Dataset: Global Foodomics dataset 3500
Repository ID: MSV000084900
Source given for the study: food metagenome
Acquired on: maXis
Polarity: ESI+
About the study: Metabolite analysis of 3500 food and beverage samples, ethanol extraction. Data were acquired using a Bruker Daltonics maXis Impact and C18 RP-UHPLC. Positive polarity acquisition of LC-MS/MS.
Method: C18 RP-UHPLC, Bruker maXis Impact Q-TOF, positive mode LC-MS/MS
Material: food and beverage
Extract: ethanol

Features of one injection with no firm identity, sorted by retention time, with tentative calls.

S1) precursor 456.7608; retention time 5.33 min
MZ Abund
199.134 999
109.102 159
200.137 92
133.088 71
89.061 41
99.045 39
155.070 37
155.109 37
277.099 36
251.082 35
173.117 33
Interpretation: Low-mass fragments fit 109.102 C8H13+.

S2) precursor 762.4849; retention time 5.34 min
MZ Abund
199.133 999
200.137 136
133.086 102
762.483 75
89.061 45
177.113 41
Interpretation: Tentative composition C35H72NO16+.
Peak formulas, by exact mass: 762.483 = C35H72NO16+ (precursor) | 199.133 = C11H19O3+ | 177.113 = C8H17O4+ | 89.061 = C4H9O2+

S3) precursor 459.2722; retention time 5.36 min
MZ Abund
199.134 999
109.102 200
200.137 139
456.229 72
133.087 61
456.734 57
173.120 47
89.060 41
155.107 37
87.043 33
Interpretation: Low-mass fragments fit 109.102 C8H13+.

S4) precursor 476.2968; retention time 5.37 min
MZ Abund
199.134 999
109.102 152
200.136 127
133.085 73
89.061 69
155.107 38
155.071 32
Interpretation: Low-mass fragments fit 109.102 C8H13+, 89.061 C4H9O2+.

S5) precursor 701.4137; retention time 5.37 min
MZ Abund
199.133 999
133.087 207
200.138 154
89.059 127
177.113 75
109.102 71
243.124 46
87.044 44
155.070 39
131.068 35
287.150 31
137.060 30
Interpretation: Low-mass fragments fit 109.102 C8H13+, 89.059 C4H9O2+.

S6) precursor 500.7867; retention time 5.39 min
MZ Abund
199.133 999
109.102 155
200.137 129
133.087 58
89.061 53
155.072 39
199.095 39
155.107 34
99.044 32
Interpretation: Low-mass fragments fit 109.102 C8H13+, 89.061 C4H9O2+.

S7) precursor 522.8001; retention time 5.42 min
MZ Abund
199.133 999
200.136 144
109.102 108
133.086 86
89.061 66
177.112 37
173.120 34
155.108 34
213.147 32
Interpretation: Low-mass fragments fit 109.102 C8H13+, 89.061 C4H9O2+.

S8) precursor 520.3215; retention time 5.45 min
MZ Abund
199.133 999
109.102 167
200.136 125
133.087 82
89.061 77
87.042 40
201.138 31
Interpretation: Low-mass fragments fit 109.102 C8H13+, 89.061 C4H9O2+.

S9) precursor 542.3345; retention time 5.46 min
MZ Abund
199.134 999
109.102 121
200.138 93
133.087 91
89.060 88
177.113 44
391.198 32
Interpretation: Low-mass fragments fit 109.102 C8H13+, 89.060 C4H9O2+.

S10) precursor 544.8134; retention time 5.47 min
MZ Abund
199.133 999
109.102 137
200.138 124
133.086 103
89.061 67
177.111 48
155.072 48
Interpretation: Low-mass fragments fit 109.102 C8H13+, 89.061 C4H9O2+.

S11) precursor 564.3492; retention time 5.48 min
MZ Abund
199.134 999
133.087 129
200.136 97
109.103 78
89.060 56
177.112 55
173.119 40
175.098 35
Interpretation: Low-mass fragments fit 109.103 C8H13+, 89.060 C4H9O2+.

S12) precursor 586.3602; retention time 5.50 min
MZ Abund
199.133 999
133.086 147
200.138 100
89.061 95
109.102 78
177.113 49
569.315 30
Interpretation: Low-mass fragments fit 109.102 C8H13+, 89.061 C4H9O2+.

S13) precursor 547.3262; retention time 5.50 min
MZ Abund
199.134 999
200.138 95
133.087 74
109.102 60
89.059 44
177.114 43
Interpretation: Low-mass fragments fit 109.102 C8H13+.

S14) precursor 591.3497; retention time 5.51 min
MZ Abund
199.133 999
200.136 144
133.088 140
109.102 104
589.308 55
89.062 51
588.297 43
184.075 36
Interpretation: Low-mass fragments fit 109.102 C8H13+.

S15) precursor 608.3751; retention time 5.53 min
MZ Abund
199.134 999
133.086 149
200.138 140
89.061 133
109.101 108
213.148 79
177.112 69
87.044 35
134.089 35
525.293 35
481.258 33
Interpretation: Low-mass fragments fit 109.101 C8H13+, 89.061 C4H9O2+.

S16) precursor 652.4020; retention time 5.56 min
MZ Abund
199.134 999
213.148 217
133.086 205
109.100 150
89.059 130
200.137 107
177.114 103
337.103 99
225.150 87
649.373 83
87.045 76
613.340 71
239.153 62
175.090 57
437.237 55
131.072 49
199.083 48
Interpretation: Low-mass fragments fit 89.059 C4H9O2+, 87.045 C4H7O2+.

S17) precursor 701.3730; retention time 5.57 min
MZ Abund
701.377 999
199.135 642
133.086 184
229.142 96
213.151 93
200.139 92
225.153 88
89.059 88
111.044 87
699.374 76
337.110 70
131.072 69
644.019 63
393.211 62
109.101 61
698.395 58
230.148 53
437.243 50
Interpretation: Low-mass fragments fit 131.072 C6H11O3+, 89.059 C4H9O2+.

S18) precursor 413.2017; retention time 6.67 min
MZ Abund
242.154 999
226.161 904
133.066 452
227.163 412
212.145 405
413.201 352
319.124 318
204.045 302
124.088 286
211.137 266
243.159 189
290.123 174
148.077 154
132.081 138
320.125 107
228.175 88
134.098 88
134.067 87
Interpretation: Low-mass fragments fit 134.098 C9H12N+, 132.081 C9H10N+.

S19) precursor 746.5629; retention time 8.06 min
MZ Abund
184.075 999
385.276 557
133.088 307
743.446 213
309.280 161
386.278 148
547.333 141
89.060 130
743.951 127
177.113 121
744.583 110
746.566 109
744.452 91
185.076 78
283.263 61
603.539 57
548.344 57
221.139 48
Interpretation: Low-mass fragments fit 89.060 C4H9O2+.

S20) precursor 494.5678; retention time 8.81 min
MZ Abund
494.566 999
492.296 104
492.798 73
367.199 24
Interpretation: Tentative composition C34H72N+.

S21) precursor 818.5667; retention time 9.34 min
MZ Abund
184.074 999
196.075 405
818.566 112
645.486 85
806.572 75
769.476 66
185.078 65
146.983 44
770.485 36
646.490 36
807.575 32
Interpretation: Tentative composition C45H82NNaO8P+. Likely class: Glycerophospholipids. Another ion of the same compound would help confirm this.
Peak formulas, by exact mass: 818.566 = C45H82NNaO8P+ (precursor) | 146.983 = C2H5NaO4P+

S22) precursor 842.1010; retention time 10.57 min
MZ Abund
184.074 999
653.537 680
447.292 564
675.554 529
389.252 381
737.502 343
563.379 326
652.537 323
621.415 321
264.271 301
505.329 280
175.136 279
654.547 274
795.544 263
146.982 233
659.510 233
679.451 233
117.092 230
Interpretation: Low-mass fragments fit 117.092 C6H13O2+.

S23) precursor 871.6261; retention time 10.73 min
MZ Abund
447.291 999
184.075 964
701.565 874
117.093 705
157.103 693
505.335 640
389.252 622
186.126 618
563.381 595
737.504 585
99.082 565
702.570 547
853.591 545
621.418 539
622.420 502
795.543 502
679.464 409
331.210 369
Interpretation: Low-mass fragments fit 157.103 C12H13+, 117.093 C6H13O2+, 99.082 C6H11O+.

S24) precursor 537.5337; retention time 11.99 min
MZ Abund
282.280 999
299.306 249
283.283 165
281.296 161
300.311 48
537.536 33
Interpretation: Tentatively N-[2-(hexadecanoylamino)ethyl]hexadecanamide, CCCCCCCCCCCCCCCC(=O)NCCNC(=O)CCCCCCCCCCCCCCC or a related isomer (C34H68N2O2, [M+H]+). Likely class: Fatty Acyls.
Peak formulas, by exact mass: 537.536 = C34H69N2O2+ (precursor) | 299.306 = C18H39N2O+ | 282.280 = C18H36NO+ | 281.296 = C18H37N2+
Chance of each structure for C34H68N2O2 [M+H]+: 0.68 N-[2-(hexadecanoylamino)ethyl]hexadecanamide, CCCCCCCCCCCCCCCC(=O)NCCNC(=O)CCCCCCCCCCCCCCC | 0.32 not listed

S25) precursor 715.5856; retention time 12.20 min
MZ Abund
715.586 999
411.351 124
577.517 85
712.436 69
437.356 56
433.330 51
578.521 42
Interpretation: Likely formula C43H80O6 ([M+Na]+, ion C43H80NaO6+). A better scan would help confirm this.
Peak formulas, by exact mass: 715.586 = C43H80NaO6+ (precursor) | 577.517 = C35H70NaO4+ | 433.330 = C25H46NaO4+ | 411.351 = C25H47O4+

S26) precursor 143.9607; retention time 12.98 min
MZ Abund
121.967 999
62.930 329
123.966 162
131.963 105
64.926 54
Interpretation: Likely inorganic or metal-containing ion.
